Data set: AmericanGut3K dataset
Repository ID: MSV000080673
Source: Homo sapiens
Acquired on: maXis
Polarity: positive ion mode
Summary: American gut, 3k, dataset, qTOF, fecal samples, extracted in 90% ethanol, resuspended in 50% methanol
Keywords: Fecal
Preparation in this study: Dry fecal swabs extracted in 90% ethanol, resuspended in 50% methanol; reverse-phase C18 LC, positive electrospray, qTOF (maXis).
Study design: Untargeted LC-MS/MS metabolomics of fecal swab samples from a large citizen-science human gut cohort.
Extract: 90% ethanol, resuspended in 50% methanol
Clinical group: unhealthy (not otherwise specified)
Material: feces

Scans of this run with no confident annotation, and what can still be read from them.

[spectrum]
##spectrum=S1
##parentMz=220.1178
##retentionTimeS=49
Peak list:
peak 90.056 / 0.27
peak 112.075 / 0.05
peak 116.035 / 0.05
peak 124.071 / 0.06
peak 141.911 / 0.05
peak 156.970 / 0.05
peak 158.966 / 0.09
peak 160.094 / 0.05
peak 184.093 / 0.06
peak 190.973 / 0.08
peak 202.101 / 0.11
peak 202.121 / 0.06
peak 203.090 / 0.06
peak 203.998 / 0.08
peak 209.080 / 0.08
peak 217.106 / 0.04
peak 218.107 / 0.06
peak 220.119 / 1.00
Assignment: Likely formula C9H17NO5 ([M+H]+, ion C9H18NO5+).

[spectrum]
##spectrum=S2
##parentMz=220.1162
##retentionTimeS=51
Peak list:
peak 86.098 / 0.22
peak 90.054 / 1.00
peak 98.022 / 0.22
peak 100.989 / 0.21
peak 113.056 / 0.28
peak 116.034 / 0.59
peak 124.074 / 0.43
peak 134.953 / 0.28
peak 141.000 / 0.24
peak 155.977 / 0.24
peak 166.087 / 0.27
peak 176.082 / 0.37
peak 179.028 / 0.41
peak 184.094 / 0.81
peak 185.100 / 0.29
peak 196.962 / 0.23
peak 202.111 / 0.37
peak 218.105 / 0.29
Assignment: Losses from the precursor: 2 H2O to 184.094. Low-mass fragments fit 116.034 C4H6NO3+, 90.054 C3H8NO2+. No formula scored well. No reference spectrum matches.

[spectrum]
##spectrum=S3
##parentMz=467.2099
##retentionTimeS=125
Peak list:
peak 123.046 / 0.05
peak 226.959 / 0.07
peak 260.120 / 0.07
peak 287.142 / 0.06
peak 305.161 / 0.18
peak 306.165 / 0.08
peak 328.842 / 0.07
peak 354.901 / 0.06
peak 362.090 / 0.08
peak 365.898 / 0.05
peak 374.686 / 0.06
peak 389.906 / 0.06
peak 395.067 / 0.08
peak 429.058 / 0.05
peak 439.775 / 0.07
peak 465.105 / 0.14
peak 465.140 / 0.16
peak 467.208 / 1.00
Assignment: Tentative composition C18H36NaO12+. This ion alone may not settle the call.

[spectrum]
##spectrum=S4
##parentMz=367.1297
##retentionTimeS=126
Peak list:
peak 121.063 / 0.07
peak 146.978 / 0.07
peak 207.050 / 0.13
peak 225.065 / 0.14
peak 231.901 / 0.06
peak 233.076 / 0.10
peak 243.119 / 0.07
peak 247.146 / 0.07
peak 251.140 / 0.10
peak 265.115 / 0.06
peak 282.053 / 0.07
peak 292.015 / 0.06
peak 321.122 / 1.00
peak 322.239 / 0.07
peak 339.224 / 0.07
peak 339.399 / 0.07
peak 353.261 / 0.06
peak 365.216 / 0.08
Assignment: Tentative composition C20H19N2O5+. A better scan would help confirm this.
Assigned peaks: 225.065: C13H9N2O2+ | 247.146: C19H19+ | 321.122: C19H17N2O3+

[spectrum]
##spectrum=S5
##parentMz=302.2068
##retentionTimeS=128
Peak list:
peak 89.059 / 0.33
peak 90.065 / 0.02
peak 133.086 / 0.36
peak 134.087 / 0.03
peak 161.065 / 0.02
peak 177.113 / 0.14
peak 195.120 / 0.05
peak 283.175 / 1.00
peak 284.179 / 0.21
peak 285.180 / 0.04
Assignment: Reads as magnesium adduct ion (MgC16H31O2Na+).

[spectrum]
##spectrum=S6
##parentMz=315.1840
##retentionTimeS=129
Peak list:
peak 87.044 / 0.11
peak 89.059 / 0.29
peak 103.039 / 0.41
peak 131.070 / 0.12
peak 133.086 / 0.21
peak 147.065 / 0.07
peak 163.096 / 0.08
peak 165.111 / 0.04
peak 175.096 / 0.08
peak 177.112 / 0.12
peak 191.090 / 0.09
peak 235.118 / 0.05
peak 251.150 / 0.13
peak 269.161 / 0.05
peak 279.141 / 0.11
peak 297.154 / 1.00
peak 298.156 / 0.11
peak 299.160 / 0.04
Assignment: Reads as magnesium adduct ion (MgC15H31O3S+).

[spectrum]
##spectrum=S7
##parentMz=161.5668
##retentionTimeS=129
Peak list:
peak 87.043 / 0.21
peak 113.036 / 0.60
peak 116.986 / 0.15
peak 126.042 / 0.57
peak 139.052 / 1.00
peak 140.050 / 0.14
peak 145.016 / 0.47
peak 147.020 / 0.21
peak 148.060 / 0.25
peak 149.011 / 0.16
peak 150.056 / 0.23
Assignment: No formula scored well. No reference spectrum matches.

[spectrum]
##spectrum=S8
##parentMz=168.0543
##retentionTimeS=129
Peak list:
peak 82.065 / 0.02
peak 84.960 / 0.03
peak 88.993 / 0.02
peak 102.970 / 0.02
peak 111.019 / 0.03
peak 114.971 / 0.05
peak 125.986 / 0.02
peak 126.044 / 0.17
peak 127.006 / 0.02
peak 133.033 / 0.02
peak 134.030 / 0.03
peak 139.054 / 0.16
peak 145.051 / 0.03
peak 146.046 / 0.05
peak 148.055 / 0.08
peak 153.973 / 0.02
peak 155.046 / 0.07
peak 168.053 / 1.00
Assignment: Losses from the precursor: C2H2O to 126.044. No formula scored well. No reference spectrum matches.
